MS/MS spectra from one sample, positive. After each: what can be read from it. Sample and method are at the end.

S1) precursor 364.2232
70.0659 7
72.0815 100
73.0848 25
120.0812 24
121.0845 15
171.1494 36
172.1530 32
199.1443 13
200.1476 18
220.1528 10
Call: Tentatively Val-Val-Phe, CC(C)C(N)C(=O)NC(C(=O)NC(Cc1ccccc1)C(=O)O)C(C)C or a related isomer (C19H29N3O4, [M+H]+). (p = 0.52). Eluted at 8.1 min.
Peak assignments: 199.1443 = C10H19N2O2+; 171.1494 = C9H19N2O+; 120.0812 = C8H10N+; 72.0815 = C4H10N+; 70.0659 = C4H8N+
Structure candidates for C19H29N3O4 [M+H]+, most likely first: Val-Val-Phe, CC(C)C(N)C(=O)NC(C(=O)NC(Cc1ccccc1)C(=O)O)C(C)C: 18%; none of these: 82%

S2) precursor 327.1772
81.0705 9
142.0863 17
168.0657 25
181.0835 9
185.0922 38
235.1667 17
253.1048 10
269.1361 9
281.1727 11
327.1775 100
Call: Mass differences fit CH2O2 to 281.1727. By mass alone: 142.0863 C7H12NO2+, 81.0705 C6H9+. Eluted at 8.6 min.

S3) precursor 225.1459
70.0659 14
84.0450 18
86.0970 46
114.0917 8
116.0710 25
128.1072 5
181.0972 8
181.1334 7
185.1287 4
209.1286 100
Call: By mass alone: 86.0970 C5H12N+. Often a marker: 86.0970 (leucine or isoleucine immonium); isomers are possible. Eluted at 7.8 min.

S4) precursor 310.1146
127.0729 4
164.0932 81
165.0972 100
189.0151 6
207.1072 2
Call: Ion formula probably C12H16N5O5+. Eluted at 8.0 min.

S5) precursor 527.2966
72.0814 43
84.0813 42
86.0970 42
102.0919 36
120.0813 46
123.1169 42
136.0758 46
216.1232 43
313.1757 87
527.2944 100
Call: By mass alone: 136.0758 C8H10NO+, 123.1169 C9H15+, 120.0813 C8H10N+, 102.0919 C5H12NO+, 86.0970 C5H12N+, 84.0813 C5H10N+, 72.0814 C4H10N+. Often a marker: 136.0758 (tyrosine immonium), 120.0813 (phenylalanine immonium), 86.0970 (leucine or isoleucine immonium); isomers are possible. Ranked ion formulas (unconfirmed): C26H43N2O9+, score 0.38. Eluted at 8.4 min.

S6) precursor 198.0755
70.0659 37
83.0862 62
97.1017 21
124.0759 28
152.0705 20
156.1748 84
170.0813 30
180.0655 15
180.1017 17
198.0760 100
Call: Ion formula probably C9H12NO4+. (p = 0.90). Eluted at 7.9 min.
Peak assignments: 198.0760 = C9H12NO4+ (precursor); 180.0655 = C9H10NO3+; 170.0813 = C8H12NO3+; 152.0705 = C8H10NO2+; 124.0759 = C7H10NO+; 83.0862 = C6H11+; 70.0659 = C4H8N+

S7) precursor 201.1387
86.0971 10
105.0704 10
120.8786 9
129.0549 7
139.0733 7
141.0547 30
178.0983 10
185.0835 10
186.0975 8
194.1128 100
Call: Ion formula probably C13H17N2+. This spectrum alone may not be enough to confirm it. Much of the strong signal is not assigned to this ion. Eluted at 8.2 min.

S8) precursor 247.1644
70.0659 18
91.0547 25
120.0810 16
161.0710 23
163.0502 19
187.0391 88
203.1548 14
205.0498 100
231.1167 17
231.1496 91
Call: Unknown. Eluted at 8.0 min.

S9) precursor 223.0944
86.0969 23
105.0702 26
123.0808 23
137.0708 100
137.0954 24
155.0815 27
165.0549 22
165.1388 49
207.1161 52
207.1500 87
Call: Mass differences fit C3H2O3 to 137.0954. By mass alone: 155.0815 C7H11N2O2+, 123.0808 C8H11O+, 86.0969 C5H12N+. Often a marker: 86.0969 (leucine or isoleucine immonium); isomers are possible. Eluted at 8.3 min.

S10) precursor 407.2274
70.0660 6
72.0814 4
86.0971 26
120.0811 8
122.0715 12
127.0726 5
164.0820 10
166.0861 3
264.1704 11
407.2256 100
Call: By mass alone: 122.0715 C6H8N3+, 120.0811 C8H10N+, 86.0971 C5H12N+, 72.0814 C4H10N+. Often a marker: 120.0811 (phenylalanine immonium), 86.0971 (leucine or isoleucine immonium); isomers are possible. Eluted at 8.3 min.

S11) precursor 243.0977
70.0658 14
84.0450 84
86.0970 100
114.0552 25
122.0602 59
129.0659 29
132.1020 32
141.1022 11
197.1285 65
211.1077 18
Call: Ion formula probably C10H15N2O5+. (p = 0.63). Eluted at 8.5 min.
Peak assignments: 141.1022 = C7H13N2O+; 129.0659 = C5H9N2O2+; 122.0602 = C7H8NO+; 114.0552 = C5H8NO2+; 86.0970 = C5H12N+; 84.0450 = C4H6NO+; 70.0658 = C4H8N+

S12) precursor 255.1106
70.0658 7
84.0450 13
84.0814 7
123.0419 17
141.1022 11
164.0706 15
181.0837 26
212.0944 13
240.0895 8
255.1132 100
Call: By mass alone: 141.1022 C7H13N2O+, 84.0814 C5H10N+, 84.0450 C4H6NO+. Often a marker: 84.0814 (lysine or pipecolate immonium), 84.0450 (glutamate or glutamine fragment); isomers are possible. Eluted at 8.1 min.

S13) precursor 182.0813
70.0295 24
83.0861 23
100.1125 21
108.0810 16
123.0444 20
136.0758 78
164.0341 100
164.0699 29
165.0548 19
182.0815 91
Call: C9H12NO3+; most likely C9H11NO3 as [M+H]+. No structure assigned. (p = 0.85). Eluted at 8.2 min.
Peak assignments: 182.0815 = C9H12NO3+ (precursor); 165.0548 = C9H9O3+; 136.0758 = C8H10NO+; 123.0444 = C7H7O2+; 108.0810 = C7H10N+; 83.0861 = C6H11+; 70.0295 = C3H4NO+
Structure candidates for C9H11NO3 [M+H]+, most likely first: Tyrosine, NC(Cc1ccc(O)cc1)C(=O)O: 17%; none of these: 83%

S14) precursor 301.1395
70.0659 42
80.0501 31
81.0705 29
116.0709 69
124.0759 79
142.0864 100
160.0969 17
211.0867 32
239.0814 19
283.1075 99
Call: C13H21N2O6+; most likely C13H20N2O6 as [M+H]+. No structure assigned. (p = 0.89). Eluted at 8.2 min.
Peak assignments: 211.0867 = C13H11N2O+; 160.0969 = C7H14NO3+; 142.0864 = C7H12NO2+; 124.0759 = C7H10NO+; 116.0709 = C5H10NO2+; 81.0705 = C6H9+; 80.0501 = C5H6N+; 70.0659 = C4H8N+

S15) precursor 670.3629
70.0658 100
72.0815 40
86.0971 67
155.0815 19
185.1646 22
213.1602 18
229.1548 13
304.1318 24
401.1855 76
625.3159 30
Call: By mass alone: 155.0815 C7H11N2O2+, 86.0971 C5H12N+. Often a marker: 86.0971 (leucine or isoleucine immonium); isomers are possible. Eluted at 8.2 min.

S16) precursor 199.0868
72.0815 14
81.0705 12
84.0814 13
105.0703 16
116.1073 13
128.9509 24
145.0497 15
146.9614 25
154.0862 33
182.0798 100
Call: The ion is C12H11N2O+. This scan alone may not settle the call. Much of the strong signal is not assigned to this ion. Eluted at 7.9 min.

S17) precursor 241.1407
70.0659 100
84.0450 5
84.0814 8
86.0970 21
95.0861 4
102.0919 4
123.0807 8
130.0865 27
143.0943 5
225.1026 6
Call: Unassigned. Eluted at 7.9 min.

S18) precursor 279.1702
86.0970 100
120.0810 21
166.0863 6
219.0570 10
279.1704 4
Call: Tentatively H-Leu-Phe-OH, CC(C)CC(N)C(=O)NC(Cc1ccccc1)C(=O)O or a related isomer (C15H22N2O3, [M+H]+). Class: Carboxylic acids and derivatives. (p = 0.52). Eluted at 8.0 min.
Peak assignments: 279.1704 = C15H23N2O3+ (precursor); 166.0863 = C9H12NO2+; 120.0810 = C8H10N+; 86.0970 = C5H12N+
Structure candidates for C15H22N2O3 [M+H]+, most likely first: H-Leu-Phe-OH, CC(C)CC(N)C(=O)NC(Cc1ccccc1)C(=O)O: 52%; H-Ile-Phe, CCC(C)C(N)C(=O)NC(Cc1ccccc1)C(=O)O: 6%; none of these: 42%

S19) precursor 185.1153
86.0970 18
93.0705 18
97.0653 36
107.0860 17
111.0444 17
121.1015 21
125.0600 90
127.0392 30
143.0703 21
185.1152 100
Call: By mass alone: 143.0703 C7H11O3+, 125.0600 C7H9O2+, 111.0444 C6H7O2+. Eluted at 8.5 min.

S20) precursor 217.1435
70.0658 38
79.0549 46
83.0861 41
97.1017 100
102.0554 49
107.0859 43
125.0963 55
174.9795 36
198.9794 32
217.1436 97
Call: By mass alone: 125.0963 C8H13O+, 97.1017 C7H13+, 83.0861 C6H11+. Eluted at 8.5 min.

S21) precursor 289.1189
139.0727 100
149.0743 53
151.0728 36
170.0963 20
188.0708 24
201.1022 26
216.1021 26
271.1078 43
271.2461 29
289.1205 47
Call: Ion formula probably C15H17N2O4+. This scan alone may not settle the call. Eluted at 8.5 min.

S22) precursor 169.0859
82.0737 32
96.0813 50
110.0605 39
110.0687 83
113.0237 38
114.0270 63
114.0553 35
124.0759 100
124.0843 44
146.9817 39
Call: Mass differences fit C4H8 to 113.0237. By mass alone: 124.0759 C7H10NO+, 114.0553 C5H8NO2+, 113.0237 C5H5O3+, 110.0605 C6H8NO+, 96.0813 C6H10N+. Eluted at 7.8 min.

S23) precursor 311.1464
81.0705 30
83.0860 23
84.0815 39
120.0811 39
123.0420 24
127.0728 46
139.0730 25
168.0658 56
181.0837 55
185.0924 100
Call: By mass alone: 120.0811 C8H10N+, 84.0815 C5H10N+, 83.0860 C6H11+, 81.0705 C6H9+. Often a marker: 120.0811 (phenylalanine immonium), 84.0815 (lysine or pipecolate immonium); isomers are possible. Eluted at 8.4 min.

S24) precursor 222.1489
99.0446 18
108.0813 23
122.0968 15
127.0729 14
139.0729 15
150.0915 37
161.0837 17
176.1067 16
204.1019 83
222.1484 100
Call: The ion is C13H20NO2+. (p = 0.96). Eluted at 7.8 min.
Peak assignments: 222.1484 = C13H20NO2+ (precursor); 176.1067 = C11H14NO+; 161.0837 = C10H11NO+•; 150.0915 = C9H12NO+; 122.0968 = C8H12N+; 108.0813 = C7H10N+; 99.0446 = C5H7O2+

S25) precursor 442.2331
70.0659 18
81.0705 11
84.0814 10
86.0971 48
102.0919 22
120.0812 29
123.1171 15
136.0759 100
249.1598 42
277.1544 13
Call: C24H32N3O5+; most likely C24H31N3O5 as [M+H]+. No structure assigned. (p = 0.95). Eluted at 8.4 min.
Peak assignments: 277.1544 = C15H21N2O3+; 249.1598 = C14H21N2O2+; 136.0759 = C8H10NO+; 123.1171 = C9H15+; 120.0812 = C8H10N+; 102.0919 = C5H12NO+; 86.0971 = C5H12N+; 84.0814 = C5H10N+; 81.0705 = C6H9+; 70.0659 = C4H8N+
Structure candidates for C24H31N3O5 [M+H]+, most likely first: Tyr-Leu-Phe, CC(C)CC(NC(=O)C(N)Cc1ccc(O)cc1)C(=O)NC(Cc1ccccc1)C(=O)O: 11%; none of these: 89%

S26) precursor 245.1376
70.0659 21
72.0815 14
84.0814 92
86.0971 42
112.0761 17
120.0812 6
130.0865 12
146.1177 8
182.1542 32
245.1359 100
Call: By mass alone: 120.0812 C8H10N+, 112.0761 C6H10NO+, 86.0971 C5H12N+, 84.0814 C5H10N+. Often a marker: 86.0971 (leucine or isoleucine immonium), 84.0814 (lysine or pipecolate immonium); isomers are possible. Eluted at 8.1 min.

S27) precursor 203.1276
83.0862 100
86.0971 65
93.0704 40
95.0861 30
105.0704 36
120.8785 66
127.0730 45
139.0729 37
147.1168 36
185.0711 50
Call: By mass alone: 95.0861 C7H11+, 86.0971 C5H12N+, 83.0862 C6H11+. Often a marker: 86.0971 (leucine or isoleucine immonium); isomers are possible. Eluted at 8.2 min.

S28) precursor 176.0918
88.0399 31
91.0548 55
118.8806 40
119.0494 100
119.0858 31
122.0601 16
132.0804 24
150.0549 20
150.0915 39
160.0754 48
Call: C7H14NO4+; most likely C7H13NO4 as [M+H]+. No structure assigned. Much of the strong signal is not assigned to this ion. Eluted at 7.9 min.

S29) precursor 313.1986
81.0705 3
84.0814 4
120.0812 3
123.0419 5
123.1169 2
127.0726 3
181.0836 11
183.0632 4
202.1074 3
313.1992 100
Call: By mass alone: 123.1169 C9H15+, 120.0812 C8H10N+, 84.0814 C5H10N+, 81.0705 C6H9+. Often a marker: 120.0812 (phenylalanine immonium), 84.0814 (lysine or pipecolate immonium); isomers are possible. Eluted at 8.5 min.

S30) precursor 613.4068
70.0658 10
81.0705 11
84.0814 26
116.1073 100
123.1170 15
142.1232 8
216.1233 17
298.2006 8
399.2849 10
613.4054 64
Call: C32H57N2O9+; most likely C32H56N2O9 as [M+H]+. No structure assigned. (p = 0.76). Eluted at 8.0 min.
Peak assignments: 613.4054 = C32H57N2O9+ (precursor); 216.1233 = C10H18NO4+; 142.1232 = C8H16NO+; 123.1170 = C9H15+; 116.1073 = C6H14NO+; 84.0814 = C5H10N+; 81.0705 = C6H9+; 70.0658 = C4H8N+

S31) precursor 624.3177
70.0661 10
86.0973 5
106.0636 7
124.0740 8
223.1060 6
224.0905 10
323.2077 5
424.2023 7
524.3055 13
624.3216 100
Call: Unassigned. Eluted at 8.4 min.

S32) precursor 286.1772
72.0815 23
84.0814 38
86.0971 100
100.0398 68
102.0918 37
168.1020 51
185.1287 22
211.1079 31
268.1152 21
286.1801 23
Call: Ion formula probably C18H24NO2+. (p = 0.63). Eluted at 8.3 min.
Peak assignments: 286.1801 = C18H24NO2+ (precursor); 168.1020 = C9H14NO2+; 102.0918 = C5H12NO+; 100.0398 = C4H6NO2+; 86.0971 = C5H12N+; 84.0814 = C5H10N+; 72.0815 = C4H10N+

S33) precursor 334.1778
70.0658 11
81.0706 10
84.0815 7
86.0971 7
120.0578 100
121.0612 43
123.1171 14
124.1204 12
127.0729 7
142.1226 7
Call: By mass alone: 142.1226 C8H16NO+, 123.1171 C9H15+, 86.0971 C5H12N+, 84.0815 C5H10N+, 81.0706 C6H9+. Eluted at 8.1 min.

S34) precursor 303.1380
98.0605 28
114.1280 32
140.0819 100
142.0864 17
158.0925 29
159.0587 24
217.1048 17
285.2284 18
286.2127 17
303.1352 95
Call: By mass alone: 142.0864 C7H12NO2+, 114.1280 C7H16N+, 98.0605 C5H8NO+. Eluted at 8.3 min.

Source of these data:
The study covers: Fungi, Bacteria, Eukaryota
Preparation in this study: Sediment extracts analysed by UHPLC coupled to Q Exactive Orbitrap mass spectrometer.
This injection: method: UHPLC Q Exactive Orbitrap; material: ocean sediment
Data set: Ocean Sediments
MassIVE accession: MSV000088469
